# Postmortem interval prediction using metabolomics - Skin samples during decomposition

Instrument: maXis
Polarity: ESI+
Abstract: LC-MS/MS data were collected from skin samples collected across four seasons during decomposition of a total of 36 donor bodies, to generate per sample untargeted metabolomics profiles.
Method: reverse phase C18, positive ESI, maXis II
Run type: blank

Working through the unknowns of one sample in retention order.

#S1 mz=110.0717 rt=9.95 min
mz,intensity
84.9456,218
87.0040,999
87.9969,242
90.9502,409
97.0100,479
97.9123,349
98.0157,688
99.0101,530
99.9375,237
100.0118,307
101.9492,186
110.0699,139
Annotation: Ion formula probably C5H8N3+. This scan alone may not settle the call. Much of the strong signal is not assigned to this ion.

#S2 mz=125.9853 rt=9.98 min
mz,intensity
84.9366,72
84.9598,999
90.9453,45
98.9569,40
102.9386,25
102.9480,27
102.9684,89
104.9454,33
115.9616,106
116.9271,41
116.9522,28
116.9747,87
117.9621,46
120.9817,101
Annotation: Reads as inorganic or metal-containing ion.

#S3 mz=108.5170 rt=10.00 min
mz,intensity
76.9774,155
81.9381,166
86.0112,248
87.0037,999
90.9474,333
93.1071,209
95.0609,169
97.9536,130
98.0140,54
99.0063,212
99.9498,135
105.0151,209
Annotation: Reads as inorganic or metal-containing ion. This scan alone may not settle the call.
